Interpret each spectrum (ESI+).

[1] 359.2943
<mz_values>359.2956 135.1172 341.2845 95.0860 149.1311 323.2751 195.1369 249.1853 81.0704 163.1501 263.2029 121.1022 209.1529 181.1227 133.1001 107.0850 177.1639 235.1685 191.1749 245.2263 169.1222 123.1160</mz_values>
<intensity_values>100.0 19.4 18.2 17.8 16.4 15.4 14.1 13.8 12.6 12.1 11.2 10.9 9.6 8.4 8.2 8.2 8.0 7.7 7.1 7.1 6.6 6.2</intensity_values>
<assignment>"precursor" "C10H15+" "C24H37O+ loss of H2O" "C7H11+" "" "C24H35+ loss of 2 H2O" "C12H19O2+" "C16H25O2+" "C6H9+" "" "" "" "C13H21O2+" "C11H17O2+" "C10H13+" "C8H11+" "C13H21+" "C15H23O2+" "" "C18H29+" "C10H17O2+" "C9H15+"</assignment>
ID: [M+H-H2O]+ of C24H40O3; best candidate, uncertain: Lithocholic acid, CC(CCC(=O)O)C1CCC2C3CCC4CC(O)CCC4(C)C3CCC12C. Likely class: Steroids and steroid derivatives. (p = 0.51). Retention 5.2 min.
Ranked candidates for C24H40O3 [M+H-H2O]+: Lithocholic acid, CC(CCC(=O)O)C1CCC2C3CCC4CC(O)CCC4(C)C3CCC12C: 51%; CC(CCC(=O)O)C1CCC2C3CCC4(O)CCCCC4(C)C3CCC12C: 4%; CC(CCC(=O)O)C1CCC2C3CCC4CCCC(O)C4(C)C3CCC12C: 4%; not listed: 41%

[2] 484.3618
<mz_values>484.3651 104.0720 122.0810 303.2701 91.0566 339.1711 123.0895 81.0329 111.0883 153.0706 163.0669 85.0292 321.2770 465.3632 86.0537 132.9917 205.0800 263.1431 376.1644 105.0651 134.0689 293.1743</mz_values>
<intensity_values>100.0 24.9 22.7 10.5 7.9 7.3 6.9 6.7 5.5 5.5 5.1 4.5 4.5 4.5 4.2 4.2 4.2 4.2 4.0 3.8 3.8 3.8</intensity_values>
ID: Best ion formula, uncertain: C27H50NO6+. This scan alone may not settle the call. Retention 4.9 min.

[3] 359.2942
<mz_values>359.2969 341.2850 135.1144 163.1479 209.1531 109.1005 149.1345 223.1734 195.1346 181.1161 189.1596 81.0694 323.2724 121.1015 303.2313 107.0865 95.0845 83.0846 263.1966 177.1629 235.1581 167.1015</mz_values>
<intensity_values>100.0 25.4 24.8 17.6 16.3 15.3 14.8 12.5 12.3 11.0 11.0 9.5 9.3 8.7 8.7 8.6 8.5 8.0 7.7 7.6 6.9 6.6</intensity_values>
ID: Composition C24H39O2+; not identified further. Retention 5.1 min.

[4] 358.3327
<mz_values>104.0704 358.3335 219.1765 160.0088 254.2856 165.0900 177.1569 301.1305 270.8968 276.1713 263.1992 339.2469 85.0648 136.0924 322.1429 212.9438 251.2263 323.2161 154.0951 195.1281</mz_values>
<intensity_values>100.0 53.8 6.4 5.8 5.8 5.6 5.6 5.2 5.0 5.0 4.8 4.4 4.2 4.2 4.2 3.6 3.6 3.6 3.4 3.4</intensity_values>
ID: Ranked ion formulas (unconfirmed): C21H44NO3+ 0.56. Top candidate: [M+H]+ of C21H43NO3. If C21H44NO3+: fragment formulas: 254.2856 C17H36N+, 104.0704 C4H10NO2+, 85.0648 C5H9O+. Retention 5.2 min.

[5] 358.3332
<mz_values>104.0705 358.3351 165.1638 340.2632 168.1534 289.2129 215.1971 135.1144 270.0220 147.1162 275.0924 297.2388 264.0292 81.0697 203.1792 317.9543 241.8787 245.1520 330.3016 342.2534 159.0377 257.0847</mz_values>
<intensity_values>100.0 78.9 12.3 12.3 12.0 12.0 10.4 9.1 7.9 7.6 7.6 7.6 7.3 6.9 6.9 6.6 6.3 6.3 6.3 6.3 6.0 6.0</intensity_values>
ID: Ranked ion formulas (unconfirmed): C21H44NO3+ 0.26. Fragments with one fitting formula: 147.1162 C11H15+, 104.0705 C4H10NO2+, 81.0697 C6H9+. Retention 5.3 min.

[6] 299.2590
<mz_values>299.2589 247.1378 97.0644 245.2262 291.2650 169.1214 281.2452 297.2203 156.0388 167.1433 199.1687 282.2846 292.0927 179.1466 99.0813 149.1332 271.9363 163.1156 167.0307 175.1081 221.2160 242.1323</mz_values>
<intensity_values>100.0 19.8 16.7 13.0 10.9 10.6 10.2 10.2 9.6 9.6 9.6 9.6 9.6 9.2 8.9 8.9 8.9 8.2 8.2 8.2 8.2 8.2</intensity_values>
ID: Best ion formula, uncertain: C18H35O3+. Retention 5.5 min.

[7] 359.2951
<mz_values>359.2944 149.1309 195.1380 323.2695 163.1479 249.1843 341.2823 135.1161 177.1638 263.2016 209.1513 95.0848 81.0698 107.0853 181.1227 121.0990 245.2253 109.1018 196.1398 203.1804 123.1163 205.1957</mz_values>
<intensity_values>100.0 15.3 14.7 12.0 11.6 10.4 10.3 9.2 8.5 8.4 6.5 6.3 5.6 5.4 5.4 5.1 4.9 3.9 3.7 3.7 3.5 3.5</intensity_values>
<assignment>"precursor" "" "C12H19O2+" "" "C12H19+" "C16H25O2+" "C24H37O+ loss of H2O" "C10H15+" "C13H21+" "C17H27O2+ loss of C7H12" "" "C7H11+" "C6H9+" "C8H11+" "C11H17O2+" "" "C18H29+" "C8H13+" "" "C15H23+" "C9H15+" "C15H25+"</assignment>
ID: [M+H-H2O]+ of C24H40O3; best candidate, uncertain: Lithocholic acid, CC(CCC(=O)O)C1CCC2C3CCC4CC(O)CCC4(C)C3CCC12C. Likely class: Steroids and steroid derivatives. (p = 0.52). Retention 5.2 min.
Ranked candidates for C24H40O3 [M+H-H2O]+: Lithocholic acid, CC(CCC(=O)O)C1CCC2C3CCC4CC(O)CCC4(C)C3CCC12C: 52%; CC(CCC(=O)O)C1CCC2C3CCC4(O)CCCCC4(C)C3CCC12C: 4%; CC(CCC(=O)O)C1CCC2C3CCC4CCCC(O)C4(C)C3CCC12C: 4%; not listed: 40%

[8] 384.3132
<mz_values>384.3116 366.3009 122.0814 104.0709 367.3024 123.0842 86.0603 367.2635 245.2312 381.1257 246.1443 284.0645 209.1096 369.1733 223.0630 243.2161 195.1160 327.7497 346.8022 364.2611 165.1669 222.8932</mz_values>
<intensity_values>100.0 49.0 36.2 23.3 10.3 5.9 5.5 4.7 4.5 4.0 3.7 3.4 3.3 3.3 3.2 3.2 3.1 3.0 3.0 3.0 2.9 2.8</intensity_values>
<assignment>"precursor" "C22H40NO3+ loss of H2O" "C4H12NO3+" "C4H10NO2+" "" "" "C4H8NO+" "" "" "" "" "" "" "" "" "" "C15H15+" "" "" "" "" ""</assignment>
ID: Best ion formula, uncertain: C22H42NO4+. This scan alone may not settle the call. (p = 0.82). Retention 5.3 min.
